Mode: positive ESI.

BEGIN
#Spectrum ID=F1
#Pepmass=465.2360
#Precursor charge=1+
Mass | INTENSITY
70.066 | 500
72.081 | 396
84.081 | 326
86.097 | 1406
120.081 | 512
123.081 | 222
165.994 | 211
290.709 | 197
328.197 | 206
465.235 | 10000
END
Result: Likely formula C25H34N2O5 ([M+Na]+, ion C25H34N2NaO5+). Another ion of the same compound would help confirm this. tR 200 s.
Annotated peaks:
  70.066 = C4H8N+
  72.081 = C4H10N+
  84.081 = C5H10N+
  86.097 = C5H12N+
  120.081 = C8H10N+
  123.081 = C8H11O+
  465.235 = C25H34N2NaO5+ precursor

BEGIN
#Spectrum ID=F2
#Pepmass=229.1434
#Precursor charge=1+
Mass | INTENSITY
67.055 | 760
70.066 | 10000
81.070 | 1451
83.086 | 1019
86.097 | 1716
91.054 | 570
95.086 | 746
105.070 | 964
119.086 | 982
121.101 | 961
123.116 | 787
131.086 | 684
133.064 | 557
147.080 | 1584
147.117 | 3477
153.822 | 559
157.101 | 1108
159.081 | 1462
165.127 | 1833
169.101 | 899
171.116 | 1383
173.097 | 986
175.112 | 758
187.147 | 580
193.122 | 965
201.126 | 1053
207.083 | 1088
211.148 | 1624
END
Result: Precursor loses CH2O2 + H2O to 165.127, C6H10O4 to 83.086. Fragments with one fitting formula: 123.116 C9H15+, 121.101 C9H13+, 95.086 C7H11+, 86.097 C5H12N+, 83.086 C6H11+, 81.070 C6H9+, 67.055 C5H7+. tR 201 s.

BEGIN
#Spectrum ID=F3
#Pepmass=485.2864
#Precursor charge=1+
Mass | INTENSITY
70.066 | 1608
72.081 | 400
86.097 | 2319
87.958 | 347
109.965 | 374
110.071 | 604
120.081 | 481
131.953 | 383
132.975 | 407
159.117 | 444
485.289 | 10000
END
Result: Fragments with one fitting formula: 159.117 C12H15+, 120.081 C8H10N+, 110.071 C5H8N3+, 86.097 C5H12N+, 72.081 C4H10N+, 70.066 C4H8N+. tR 198 s.

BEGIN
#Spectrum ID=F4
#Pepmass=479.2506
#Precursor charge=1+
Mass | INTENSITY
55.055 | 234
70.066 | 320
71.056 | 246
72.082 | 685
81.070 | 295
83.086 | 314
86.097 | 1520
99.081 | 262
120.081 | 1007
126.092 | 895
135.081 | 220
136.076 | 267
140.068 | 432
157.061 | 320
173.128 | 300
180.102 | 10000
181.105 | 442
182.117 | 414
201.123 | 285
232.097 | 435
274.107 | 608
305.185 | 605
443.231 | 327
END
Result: Fragments with one fitting formula: 126.092 C7H12NO+, 120.081 C8H10N+, 86.097 C5H12N+. tR 207 s.

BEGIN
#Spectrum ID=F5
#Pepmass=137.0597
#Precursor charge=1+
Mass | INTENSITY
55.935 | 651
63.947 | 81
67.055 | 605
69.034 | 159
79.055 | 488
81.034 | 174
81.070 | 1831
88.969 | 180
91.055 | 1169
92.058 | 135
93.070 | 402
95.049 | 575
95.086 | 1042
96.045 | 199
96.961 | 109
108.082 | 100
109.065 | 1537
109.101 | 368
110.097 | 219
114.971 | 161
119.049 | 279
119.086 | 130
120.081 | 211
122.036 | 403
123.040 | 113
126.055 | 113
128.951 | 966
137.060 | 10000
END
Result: Precursor loses CO to 109.065, C2H2O to 95.049, CO2 to 93.070, CH2O2 to 91.055. Fragments with one fitting formula: 109.065 C7H9O+, 96.045 C5H6NO+, 95.049 C6H7O+, 93.070 C7H9+, 91.055 C7H7+, 81.070 C6H9+, 81.034 C5H5O+, 79.055 C6H7+, 69.034 C4H5O+, 67.055 C5H7+. tR 201 s.

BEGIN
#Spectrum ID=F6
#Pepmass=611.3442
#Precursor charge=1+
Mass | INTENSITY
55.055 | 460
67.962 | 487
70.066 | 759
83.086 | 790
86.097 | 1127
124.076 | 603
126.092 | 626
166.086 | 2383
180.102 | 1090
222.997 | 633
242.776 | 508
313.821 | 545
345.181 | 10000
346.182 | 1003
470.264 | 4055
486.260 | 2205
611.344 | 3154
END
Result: Likely formula C33H46N4O7 ([M+H]+, ion C33H47N4O7+). tR 209 s.
Annotated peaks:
  55.055 = C4H7+
  70.066 = C4H8N+
  83.086 = C6H11+
  86.097 = C5H12N+
  124.076 = C7H10NO+
  126.092 = C7H12NO+
  166.086 = C9H12NO2+
  180.102 = C10H14NO2+
  345.181 = C19H25N2O4+
  486.260 = C26H36N3O6+
  611.344 = C33H47N4O7+ precursor
Ranked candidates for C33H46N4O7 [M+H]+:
  0.09 CCC1C(C=C2NC(Cc3[nH]c(CC4NC(=O)C(C(C)O)=C4C)c(C)c3CCC(=O)O)=C(CCC(=O)O)C2C)NC(=O)C1C
  0.07 CCC1C(CC2=NC(Cc3[nH]c(CC4NC(=O)C(CCO)=C4C)c(C)c3CCC(=O)O)C(CCC(=O)O)=C2C)NC(=O)C1C (in silico)
  0.04 CCC1=C(C)C(Cc2[nH]c(Cc3[nH]c(CC4NC(=O)C(C)C4CCO)c(C)c3CCC(=O)O)c(CCC(=O)O)c2C)NC1=O (in silico)
  0.80 none of these

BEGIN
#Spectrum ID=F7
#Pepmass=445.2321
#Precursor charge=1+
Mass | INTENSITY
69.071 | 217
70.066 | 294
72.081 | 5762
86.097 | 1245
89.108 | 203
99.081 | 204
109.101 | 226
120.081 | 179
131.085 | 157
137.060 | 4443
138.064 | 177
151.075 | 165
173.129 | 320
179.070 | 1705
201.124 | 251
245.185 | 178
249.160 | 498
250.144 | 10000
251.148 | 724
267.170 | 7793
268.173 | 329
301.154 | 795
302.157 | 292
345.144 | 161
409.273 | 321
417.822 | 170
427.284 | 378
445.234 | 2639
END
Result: Tentatively JBIR-94, COc1cc(CCC(=O)NCCCCNC(=O)CCc2ccc(O)c(OC)c2)ccc1O (C24H32N2O6, [M+H]+). Class: Phenols. tR 204 s.
Annotated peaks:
  72.081 = C4H10N+
  86.097 = C5H12N+
  137.060 = C8H9O2+
  179.070 = C10H11O3+
  249.160 = C14H21N2O2+
  250.144 = C14H20NO3+
  267.170 = C14H23N2O3+
  301.154 = C17H21N2O3+
  445.234 = C24H33N2O6+ precursor
Ranked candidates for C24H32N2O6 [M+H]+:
  0.69 JBIR-94, COc1cc(CCC(=O)NCCCCNC(=O)CCc2ccc(O)c(OC)c2)ccc1O
  0.31 none of these

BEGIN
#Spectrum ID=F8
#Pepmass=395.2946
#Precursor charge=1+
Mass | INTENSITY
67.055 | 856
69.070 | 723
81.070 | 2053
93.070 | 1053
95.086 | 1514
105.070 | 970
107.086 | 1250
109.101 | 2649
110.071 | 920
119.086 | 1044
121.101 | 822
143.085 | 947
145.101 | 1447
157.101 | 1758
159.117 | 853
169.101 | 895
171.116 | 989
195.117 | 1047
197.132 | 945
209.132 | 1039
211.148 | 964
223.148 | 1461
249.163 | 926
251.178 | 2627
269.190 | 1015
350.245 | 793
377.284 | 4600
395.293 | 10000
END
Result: Precursor loses H2O to 377.284. Fragments with one fitting formula: 169.101 C13H13+, 159.117 C12H15+, 157.101 C12H13+, 145.101 C11H13+, 143.085 C11H11+, 121.101 C9H13+, 119.086 C9H11+, 110.071 C5H8N3+, 109.101 C8H13+, 107.086 C8H11+, 105.070 C8H9+, 95.086 C7H11+, 93.070 C7H9+, 81.070 C6H9+, 69.070 C5H9+, 67.055 C5H7+. tR 203 s.

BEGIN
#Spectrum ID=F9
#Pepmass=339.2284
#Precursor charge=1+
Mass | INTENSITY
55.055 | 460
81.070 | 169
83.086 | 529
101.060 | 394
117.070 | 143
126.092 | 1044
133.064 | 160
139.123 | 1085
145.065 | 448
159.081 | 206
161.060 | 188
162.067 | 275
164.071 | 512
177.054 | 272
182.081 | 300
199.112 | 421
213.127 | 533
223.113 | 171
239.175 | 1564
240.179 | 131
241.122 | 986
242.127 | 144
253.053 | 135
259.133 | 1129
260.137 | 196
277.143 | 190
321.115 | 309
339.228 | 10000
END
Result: Fragments with one fitting formula: 139.123 C8H15N2+, 126.092 C7H12NO+, 117.070 C9H9+, 101.060 C5H9O2+, 83.086 C6H11+, 81.070 C6H9+. Ranked ion formulas (unconfirmed): C18H31N2O4+, score 0.09. tR 207 s.

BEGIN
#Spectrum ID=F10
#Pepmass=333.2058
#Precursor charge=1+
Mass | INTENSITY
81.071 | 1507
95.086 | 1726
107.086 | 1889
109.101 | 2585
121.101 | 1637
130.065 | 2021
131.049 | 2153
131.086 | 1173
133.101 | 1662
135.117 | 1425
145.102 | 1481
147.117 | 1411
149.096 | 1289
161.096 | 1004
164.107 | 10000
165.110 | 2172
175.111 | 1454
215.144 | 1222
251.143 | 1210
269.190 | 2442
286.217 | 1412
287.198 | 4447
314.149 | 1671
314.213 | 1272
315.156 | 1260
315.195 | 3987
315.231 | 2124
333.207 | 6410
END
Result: Likely formula C20H28O4 ([M+H]+, ion C20H29O4+). tR 207 s.
Annotated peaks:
  81.071 = C6H9+
  95.086 = C7H11+
  107.086 = C8H11+
  109.101 = C8H13+
  121.101 = C9H13+
  131.049 = C9H7O+
  131.086 = C10H11+
  133.101 = C10H13+
  135.117 = C10H15+
  145.102 = C11H13+
  147.117 = C11H15+
  149.096 = C10H13O+
  161.096 = C11H13O+
  175.111 = C12H15O+
  215.144 = C15H19O+
  251.143 = C18H19O+ (C2H10O3 lost)
  269.190 = C19H25O+ (CH2O2 + H2O lost)
  315.195 = C20H27O3+ (H2O lost)
  333.207 = C20H29O4+ precursor

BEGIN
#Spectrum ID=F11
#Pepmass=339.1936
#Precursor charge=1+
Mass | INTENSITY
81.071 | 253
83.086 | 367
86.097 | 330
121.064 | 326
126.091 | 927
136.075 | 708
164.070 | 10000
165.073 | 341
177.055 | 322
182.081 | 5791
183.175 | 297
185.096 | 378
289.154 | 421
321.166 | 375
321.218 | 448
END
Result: Best ion formula, uncertain: C20H28NaO3+. Another ion of the same compound would help confirm this. Some main peaks are unassigned, so the spectrum may be mixed. tR 201 s.

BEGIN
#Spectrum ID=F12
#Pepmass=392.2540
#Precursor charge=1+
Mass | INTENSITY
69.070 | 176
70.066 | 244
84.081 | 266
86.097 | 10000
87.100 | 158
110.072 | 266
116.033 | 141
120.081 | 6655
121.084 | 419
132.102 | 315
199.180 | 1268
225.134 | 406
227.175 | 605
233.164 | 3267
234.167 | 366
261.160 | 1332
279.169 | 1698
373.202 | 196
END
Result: Tentatively Leu-Phe-Ile, CCC(C)C(NC(=O)C(Cc1ccccc1)NC(=O)C(N)CC(C)C)C(=O)O or a related isomer (C21H33N3O4, [M+H]+). tR 201 s.
Annotated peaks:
  86.097 = C5H12N+
  120.081 = C8H10N+
  199.180 = C11H23N2O+
  227.175 = C12H23N2O2+
  233.164 = C14H21N2O+
  261.160 = C15H21N2O2+
Ranked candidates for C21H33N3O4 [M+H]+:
  0.09 Ile-Phe-Ile, CCC(C)C(N)C(=O)NC(Cc1ccccc1)C(=O)NC(C(=O)O)C(C)CC
  0.07 Leu-Phe-Ile, CCC(C)C(NC(=O)C(Cc1ccccc1)NC(=O)C(N)CC(C)C)C(=O)O
  0.05 Leu-Phe-Leu, CC(C)CC(N)C(=O)NC(Cc1ccccc1)C(=O)NC(CC(C)C)C(=O)O
  0.03 Ile-Phe-Leu, CCC(C)C(N)C(=O)NC(Cc1ccccc1)C(=O)NC(CC(C)C)C(=O)O
  0.76 none of these

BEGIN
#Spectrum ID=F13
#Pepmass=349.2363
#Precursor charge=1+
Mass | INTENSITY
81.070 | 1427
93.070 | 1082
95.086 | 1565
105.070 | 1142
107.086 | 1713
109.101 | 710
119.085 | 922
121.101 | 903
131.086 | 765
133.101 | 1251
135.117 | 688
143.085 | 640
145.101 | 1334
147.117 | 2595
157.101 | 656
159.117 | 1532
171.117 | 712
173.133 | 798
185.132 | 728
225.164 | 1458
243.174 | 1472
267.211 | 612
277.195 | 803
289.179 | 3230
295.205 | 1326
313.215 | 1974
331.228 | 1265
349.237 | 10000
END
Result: Composition C21H33O4+; not identified further. tR 199 s.
Annotated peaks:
  81.070 = C6H9+
  93.070 = C7H9+
  95.086 = C7H11+
  105.070 = C8H9+
  107.086 = C8H11+
  109.101 = C8H13+
  119.085 = C9H11+
  121.101 = C9H13+
  131.086 = C10H11+
  133.101 = C10H13+
  135.117 = C10H15+
  143.085 = C11H11+
  145.101 = C11H13+
  147.117 = C11H15+
  157.101 = C12H13+
  159.117 = C12H15+
  171.117 = C13H15+
  173.133 = C13H17+
  185.132 = C14H17+
  267.211 = C20H27+ (CH6O4 lost)
  277.195 = C21H25+ (H8O4 lost)
  295.205 = C21H27O+ (3 H2O lost)
  331.228 = C21H31O3+ (H2O lost)
  349.237 = C21H33O4+ precursor

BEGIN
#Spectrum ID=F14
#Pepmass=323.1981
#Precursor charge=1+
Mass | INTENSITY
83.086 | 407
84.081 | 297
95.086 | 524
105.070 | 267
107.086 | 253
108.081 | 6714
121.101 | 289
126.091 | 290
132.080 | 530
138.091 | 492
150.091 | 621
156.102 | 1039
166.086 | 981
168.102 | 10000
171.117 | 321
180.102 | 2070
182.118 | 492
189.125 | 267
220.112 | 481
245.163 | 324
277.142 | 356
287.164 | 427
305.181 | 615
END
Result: Fragments with one fitting formula: 156.102 C8H14NO2+, 108.081 C7H10N+. tR 203 s.

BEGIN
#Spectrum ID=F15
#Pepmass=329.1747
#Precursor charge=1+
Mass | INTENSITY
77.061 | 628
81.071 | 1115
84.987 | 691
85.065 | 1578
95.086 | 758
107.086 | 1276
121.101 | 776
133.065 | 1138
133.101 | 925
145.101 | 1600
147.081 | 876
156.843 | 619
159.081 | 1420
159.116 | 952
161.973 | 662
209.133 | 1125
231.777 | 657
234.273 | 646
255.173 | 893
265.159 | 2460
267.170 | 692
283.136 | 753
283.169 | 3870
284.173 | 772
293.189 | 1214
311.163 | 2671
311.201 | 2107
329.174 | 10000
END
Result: Likely formula C20H24O4 ([M+H]+, ion C20H25O4+). tR 206 s.

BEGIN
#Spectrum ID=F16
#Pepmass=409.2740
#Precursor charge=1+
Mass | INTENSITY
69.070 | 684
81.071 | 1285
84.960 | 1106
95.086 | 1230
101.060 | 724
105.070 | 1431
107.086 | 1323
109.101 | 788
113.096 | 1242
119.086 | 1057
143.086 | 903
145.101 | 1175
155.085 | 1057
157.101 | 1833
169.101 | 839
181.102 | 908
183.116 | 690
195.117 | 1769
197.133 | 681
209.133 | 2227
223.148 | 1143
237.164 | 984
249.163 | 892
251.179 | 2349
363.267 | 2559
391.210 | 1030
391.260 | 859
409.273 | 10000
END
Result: Fragments with one fitting formula: 169.101 C13H13+, 157.101 C12H13+, 155.085 C12H11+, 145.101 C11H13+, 143.086 C11H11+, 119.086 C9H11+, 113.096 C7H13O+, 109.101 C8H13+, 107.086 C8H11+, 105.070 C8H9+, 101.060 C5H9O2+, 95.086 C7H11+, 69.070 C5H9+. tR 208 s.

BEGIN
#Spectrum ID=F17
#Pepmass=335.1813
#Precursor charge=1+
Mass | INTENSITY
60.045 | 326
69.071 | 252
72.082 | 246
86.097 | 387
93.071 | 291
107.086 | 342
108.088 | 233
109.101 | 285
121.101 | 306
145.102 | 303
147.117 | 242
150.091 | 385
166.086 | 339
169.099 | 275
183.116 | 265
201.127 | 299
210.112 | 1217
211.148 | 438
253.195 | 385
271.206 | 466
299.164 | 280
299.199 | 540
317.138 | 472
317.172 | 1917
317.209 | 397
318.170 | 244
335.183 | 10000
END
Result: Precursor loses H2O to 317.172. Fragments with one fitting formula: 147.117 C11H15+, 145.102 C11H13+, 121.101 C9H13+, 109.101 C8H13+, 107.086 C8H11+, 86.097 C5H12N+, 69.071 C5H9+. tR 198 s.

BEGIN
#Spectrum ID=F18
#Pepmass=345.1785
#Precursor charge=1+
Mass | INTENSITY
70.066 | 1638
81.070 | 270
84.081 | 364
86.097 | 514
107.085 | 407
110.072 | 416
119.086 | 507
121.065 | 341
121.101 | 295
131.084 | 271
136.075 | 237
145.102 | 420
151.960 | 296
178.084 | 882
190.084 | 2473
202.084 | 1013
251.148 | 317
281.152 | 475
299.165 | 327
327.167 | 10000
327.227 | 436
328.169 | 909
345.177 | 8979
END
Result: Fragments with one fitting formula: 119.086 C9H11+, 86.097 C5H12N+, 70.066 C4H8N+. Ranked ion formulas (unconfirmed): C17H26N2NaO4+, score 0.19. tR 202 s.

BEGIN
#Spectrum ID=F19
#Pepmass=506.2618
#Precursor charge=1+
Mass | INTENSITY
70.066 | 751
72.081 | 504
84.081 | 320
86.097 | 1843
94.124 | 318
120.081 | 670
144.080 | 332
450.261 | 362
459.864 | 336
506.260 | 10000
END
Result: Fragments with one fitting formula: 120.081 C8H10N+, 86.097 C5H12N+, 84.081 C5H10N+. tR 202 s.

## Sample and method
Source: Rattus norvegicus
Acquired on: Q Exactive
Study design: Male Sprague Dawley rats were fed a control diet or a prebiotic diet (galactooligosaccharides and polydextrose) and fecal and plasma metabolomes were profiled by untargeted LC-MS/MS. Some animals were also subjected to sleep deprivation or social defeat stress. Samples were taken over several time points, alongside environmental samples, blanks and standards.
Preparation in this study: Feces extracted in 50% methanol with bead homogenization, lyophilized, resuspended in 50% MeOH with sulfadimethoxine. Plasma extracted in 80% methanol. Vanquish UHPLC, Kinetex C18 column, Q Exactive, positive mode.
Run details: latitude and longitude as deposited: 42.06 N, 87.67 W; material: feces; treatment: prebiotic diet (GOS and polydextrose); method: C18 reverse phase, positive mode, Q Exactive; strain: Sprague Dawley; time: time point 2; extract: methanol-water methanol-water (1:1)
Data set: ONR Primary - Stool and Plasma
